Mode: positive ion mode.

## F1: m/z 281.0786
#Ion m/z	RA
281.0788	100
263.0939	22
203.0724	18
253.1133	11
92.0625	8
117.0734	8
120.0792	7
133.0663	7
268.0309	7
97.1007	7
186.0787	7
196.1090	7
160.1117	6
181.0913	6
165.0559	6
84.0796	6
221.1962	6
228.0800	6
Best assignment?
By mass alone: 97.1007 C7H13+. No formula scored well. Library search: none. Retention 2.6 min.

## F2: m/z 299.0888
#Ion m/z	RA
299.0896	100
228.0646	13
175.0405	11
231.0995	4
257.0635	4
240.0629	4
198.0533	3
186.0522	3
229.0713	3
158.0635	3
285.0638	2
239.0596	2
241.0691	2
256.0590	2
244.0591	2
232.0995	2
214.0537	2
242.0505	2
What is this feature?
Ion formula probably C15H16NaO5+. This scan alone may not settle the call. Retention 2.9 min.

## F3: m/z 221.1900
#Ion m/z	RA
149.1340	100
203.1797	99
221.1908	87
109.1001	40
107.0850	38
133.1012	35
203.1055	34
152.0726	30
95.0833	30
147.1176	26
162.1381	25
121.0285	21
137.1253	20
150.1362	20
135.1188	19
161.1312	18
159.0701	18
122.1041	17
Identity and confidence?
The ion is C15H25O+. Much of the strong signal is not assigned to this ion. Retention 3.0 min.

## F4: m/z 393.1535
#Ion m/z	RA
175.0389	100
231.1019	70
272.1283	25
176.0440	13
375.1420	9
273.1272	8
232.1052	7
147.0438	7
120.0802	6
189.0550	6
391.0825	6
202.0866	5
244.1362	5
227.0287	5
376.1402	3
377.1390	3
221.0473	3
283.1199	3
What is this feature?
Ion formula probably C20H25O8+. Confidence 0.67. Retention 2.8 min.
Fragment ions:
147.0438 C9H7O2+
175.0389 C10H7O3+
189.0550 C11H9O3+
231.1019 C14H15O3+
375.1420 C20H23O7+ (H2O lost)

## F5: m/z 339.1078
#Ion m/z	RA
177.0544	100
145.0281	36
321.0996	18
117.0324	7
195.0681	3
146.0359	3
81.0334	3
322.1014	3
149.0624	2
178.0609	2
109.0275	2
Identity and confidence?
[M+H-H2O]+ of C16H20O9; a weak lead is HY-N2723, COc1cc(C=CC(=O)OCC2OC(O)C(O)C(O)C2O)ccc1O or something close to it. Class: Cinnamic acids and derivatives. Confidence 0.51. Retention 2.8 min.
Fragment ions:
117.0324 C8H5O+
145.0281 C9H5O2+
177.0544 C10H9O3+
Possible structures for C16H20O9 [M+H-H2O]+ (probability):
HY-N2723, COc1cc(C=CC(=O)OCC2OC(O)C(O)C(O)C2O)ccc1O (0.19)
Feruloyl Hexoside, COc1cc(C=CC(=O)OC2OC(CO)C(O)C(O)C2O)ccc1O (0.14)
other (0.67)

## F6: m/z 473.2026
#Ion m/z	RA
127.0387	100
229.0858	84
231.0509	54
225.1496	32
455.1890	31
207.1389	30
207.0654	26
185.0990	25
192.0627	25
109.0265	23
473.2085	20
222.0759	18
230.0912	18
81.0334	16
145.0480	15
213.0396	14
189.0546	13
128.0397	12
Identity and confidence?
The ion is C22H33O11+. This scan alone may not settle the call. Confidence 0.93. Retention 2.7 min.
Fragment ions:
81.0334 C5H5O+
127.0387 C6H7O3+
189.0546 C11H9O3+
207.0654 C11H11O4+
213.0396 C9H9O6+
229.0858 C14H13O3+
455.1890 C22H31O10+ (H2O lost)

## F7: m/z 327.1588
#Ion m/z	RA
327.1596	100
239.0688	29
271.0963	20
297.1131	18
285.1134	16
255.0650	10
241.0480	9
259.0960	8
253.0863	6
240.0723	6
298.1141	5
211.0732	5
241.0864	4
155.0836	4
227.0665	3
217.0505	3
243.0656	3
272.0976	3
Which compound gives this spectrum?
Ion C20H23O4+, likely [M+H]+ of C20H22O4; structure open. Retention 2.8 min.

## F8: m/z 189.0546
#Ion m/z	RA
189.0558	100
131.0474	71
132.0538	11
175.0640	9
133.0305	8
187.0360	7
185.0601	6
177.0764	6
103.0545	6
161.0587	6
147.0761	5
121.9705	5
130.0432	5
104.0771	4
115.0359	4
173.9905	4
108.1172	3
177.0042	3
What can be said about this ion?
By mass alone: 103.0545 C8H7+. No formula scored well. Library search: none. Retention 2.9 min.

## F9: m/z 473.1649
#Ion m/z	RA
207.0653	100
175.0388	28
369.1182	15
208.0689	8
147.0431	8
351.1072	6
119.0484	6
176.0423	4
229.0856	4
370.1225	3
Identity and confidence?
[M+H]+ of C21H28O12; a weak lead is COc1cc(C=CC(=O)OCC2OC(OC(C)(C)C(=O)O)C(O)C(O)C2O)cc(OC)c1O or something close to it. Class: Cinnamic acids and derivatives. Confidence 0.52. Retention 2.8 min.
Fragment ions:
119.0484 C8H7O+
147.0431 C9H7O2+
175.0388 C10H7O3+
207.0653 C11H11O4+
351.1072 C17H19O8+
369.1182 C17H21O9+
Possible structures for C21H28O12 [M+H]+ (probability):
COc1cc(C=CC(=O)OCC2OC(OC(C)(C)C(=O)O)C(O)C(O)C2O)cc(OC)c1O (0.52)
other (0.48)

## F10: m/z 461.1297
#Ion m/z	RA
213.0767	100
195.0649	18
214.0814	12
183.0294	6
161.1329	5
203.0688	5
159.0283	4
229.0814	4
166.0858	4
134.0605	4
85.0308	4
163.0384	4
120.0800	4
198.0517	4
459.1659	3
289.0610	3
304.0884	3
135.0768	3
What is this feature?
Ion formula probably C19H25O13+. This scan alone may not settle the call. Retention 2.9 min.

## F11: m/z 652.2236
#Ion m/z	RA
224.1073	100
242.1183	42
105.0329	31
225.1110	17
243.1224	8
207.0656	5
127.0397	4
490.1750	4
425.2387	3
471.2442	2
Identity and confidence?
Ion formula probably C30H38NO15+. Confidence 0.57. Retention 2.6 min.
Fragment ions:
105.0329 C7H5O+
127.0397 C6H7O3+
207.0656 C11H11O4+
224.1073 C15H14NO+

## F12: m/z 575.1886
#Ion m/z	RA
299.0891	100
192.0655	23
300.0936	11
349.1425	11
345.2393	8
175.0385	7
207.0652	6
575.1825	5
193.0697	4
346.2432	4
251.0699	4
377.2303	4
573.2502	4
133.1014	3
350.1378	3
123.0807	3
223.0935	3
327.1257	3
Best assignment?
Ion formula probably C30H32NaO10+. Confidence 0.86. Retention 2.9 min.
Fragment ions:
175.0385 C10H7O3+
207.0652 C11H11O4+
299.0891 C15H16NaO5+
349.1425 C22H21O4+
575.1825 C30H32NaO10+ precursor

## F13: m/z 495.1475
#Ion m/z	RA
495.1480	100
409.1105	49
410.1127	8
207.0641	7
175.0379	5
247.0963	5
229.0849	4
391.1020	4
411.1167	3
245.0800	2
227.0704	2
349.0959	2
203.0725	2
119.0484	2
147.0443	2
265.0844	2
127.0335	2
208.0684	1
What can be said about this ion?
[M+Na]+ of C21H28O12; probably COc1cc(C=CC(=O)OCC2OC(OC(C)(C)C(=O)O)C(O)C(O)C2O)cc(OC)c1O or a near isomer. Class: Cinnamic acids and derivatives. Confidence 0.71. Retention 2.7 min.
Fragment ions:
175.0379 C10H7O3+
207.0641 C11H11O4+
229.0849 C14H13O3+
247.0963 C14H15O4+
391.1020 C19H19O9+
409.1105 C17H22NaO10+ (C4H6O2 lost)
495.1480 C21H28NaO12+ precursor
Possible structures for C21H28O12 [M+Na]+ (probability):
COc1cc(C=CC(=O)OCC2OC(OC(C)(C)C(=O)O)C(O)C(O)C2O)cc(OC)c1O (0.71)
other (0.29)

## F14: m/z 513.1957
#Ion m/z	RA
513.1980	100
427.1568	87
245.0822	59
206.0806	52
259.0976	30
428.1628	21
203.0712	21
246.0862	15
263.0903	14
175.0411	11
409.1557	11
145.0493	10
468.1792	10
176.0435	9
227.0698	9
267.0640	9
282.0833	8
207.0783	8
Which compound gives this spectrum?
By mass alone: 145.0493 C6H9O4+. No formula scored well. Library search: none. Retention 3.0 min.

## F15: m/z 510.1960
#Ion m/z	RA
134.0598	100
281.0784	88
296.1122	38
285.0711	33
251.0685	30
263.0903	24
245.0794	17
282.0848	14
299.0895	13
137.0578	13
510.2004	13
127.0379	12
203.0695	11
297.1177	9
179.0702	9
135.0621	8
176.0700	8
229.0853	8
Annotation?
Ion formula probably C24H32NO11+. Retention 2.7 min.

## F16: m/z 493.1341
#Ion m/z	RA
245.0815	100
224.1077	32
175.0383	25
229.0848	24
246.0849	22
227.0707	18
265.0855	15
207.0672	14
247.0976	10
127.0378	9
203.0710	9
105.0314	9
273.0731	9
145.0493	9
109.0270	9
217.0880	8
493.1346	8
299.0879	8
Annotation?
The ion is C23H25O12+. Retention 2.9 min.

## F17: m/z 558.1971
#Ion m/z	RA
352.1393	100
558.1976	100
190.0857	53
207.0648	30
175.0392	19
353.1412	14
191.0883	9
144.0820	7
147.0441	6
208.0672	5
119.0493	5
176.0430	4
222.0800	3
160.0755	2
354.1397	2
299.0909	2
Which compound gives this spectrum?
Ion formula probably C28H32NO11+. Confidence 0.76. Retention 3.0 min.
Fragment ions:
119.0493 C8H7O+
147.0441 C9H7O2+
175.0392 C10H7O3+
190.0857 C11H12NO2+
207.0648 C11H11O4+
352.1393 C17H22NO7+

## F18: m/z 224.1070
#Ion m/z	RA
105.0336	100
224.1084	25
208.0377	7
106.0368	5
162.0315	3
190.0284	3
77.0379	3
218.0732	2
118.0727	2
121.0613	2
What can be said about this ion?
The ion is C15H14NO+. This scan alone may not settle the call. Confidence 0.98. Retention 2.7 min.
Fragment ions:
105.0336 C7H5O+
224.1084 C15H14NO+ precursor

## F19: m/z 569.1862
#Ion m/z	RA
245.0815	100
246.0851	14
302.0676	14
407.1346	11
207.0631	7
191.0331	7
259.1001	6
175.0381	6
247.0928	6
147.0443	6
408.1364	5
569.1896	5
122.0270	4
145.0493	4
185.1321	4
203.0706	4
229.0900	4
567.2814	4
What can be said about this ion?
Ion C26H33O14+, likely [M+H]+ of C26H32O14; structure open. Retention 2.8 min.

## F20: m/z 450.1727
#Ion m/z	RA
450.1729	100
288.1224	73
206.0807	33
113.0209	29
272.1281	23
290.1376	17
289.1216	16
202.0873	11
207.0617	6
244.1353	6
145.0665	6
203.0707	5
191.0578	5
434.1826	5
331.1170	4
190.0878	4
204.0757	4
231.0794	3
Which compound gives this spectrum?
Ion C20H29NNaO9+, likely [M+Na]+ of C20H29NO9; structure open. This scan alone may not settle the call. Confidence 0.89. Retention 3.0 min.
Fragment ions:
113.0209 C3H6NaO3+
203.0707 C12H11O3+
206.0807 C11H12NO3+
207.0617 C9H12NaO4+
231.0794 C17H11O+
272.1281 C16H18NO3+
288.1224 C16H18NO4+
290.1376 C16H20NO4+
331.1170 C18H19O6+
450.1729 C20H29NNaO9+ precursor

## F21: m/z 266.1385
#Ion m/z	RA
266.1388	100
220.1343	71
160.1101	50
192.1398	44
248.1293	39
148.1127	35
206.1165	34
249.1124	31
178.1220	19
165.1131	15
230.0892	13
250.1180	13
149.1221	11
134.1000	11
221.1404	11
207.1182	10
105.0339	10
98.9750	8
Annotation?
The ion is C14H20NO4+. This scan alone may not settle the call. Retention 2.9 min.

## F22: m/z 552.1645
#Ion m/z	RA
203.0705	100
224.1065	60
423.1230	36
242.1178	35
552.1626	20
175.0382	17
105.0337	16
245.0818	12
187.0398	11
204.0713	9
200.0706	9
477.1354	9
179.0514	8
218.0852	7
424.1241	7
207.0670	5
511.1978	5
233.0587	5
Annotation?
Ion C24H30N3O10S+, likely [M+H]+ of C24H29N3O10S; structure open. Confidence 0.71. Retention 2.6 min.
Fragment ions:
105.0337 C7H5O+
175.0382 C10H7O3+
179.0514 C10H11OS+
187.0398 C6H9N3O2S+•
203.0705 C12H11O3+
242.1178 C15H16NO2+
245.0818 C9H15N3O3S+•
423.1230 C22H21N3O4S+•
552.1626 C24H30N3O10S+ precursor
Possible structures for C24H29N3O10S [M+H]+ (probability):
CC1(C)Oc2ccc3ccc(=O)oc3c2C(SCC(NC(=O)CCC(N)C(=O)O)C(=O)NCC(=O)O)C1O (in silico) (0.12)
other (0.88)

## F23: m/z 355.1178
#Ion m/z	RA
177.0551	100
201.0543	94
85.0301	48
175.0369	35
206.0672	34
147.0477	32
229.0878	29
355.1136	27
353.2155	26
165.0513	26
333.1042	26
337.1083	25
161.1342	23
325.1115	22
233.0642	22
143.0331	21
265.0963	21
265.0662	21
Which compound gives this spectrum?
No formula scored well. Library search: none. Retention 2.8 min.

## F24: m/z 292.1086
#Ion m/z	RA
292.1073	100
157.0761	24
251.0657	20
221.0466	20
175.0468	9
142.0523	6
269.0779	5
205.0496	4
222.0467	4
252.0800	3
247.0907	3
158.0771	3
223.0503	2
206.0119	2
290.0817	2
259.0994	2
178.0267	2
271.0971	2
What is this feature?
Ion formula probably C17H14N3O2+. This scan alone may not settle the call. Retention 3.0 min.

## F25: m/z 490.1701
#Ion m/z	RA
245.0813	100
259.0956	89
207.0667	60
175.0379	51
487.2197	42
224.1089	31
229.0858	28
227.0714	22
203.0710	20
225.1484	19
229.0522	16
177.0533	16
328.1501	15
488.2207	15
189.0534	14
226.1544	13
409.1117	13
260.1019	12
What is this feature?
Ion formula probably C24H28NO10+. Confidence 0.66. Retention 2.7 min.
Fragment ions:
175.0379 C10H7O3+
189.0534 C11H9O3+
207.0667 C14H9NO+•
225.1484 C13H21O3+
229.0858 C14H13O3+
245.0813 C14H13O4+
259.0956 C15H15O4+
328.1501 C16H24O7+•
409.1117 C19H21O10+ (C5H7N lost)

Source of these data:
Organism: Citrus sinensis
Acquired on: maXis 4G
Preparation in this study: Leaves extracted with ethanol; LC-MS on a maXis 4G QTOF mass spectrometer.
Method: maXis 4G LC-MS
Material: leaf
Extract: ethanol
Title: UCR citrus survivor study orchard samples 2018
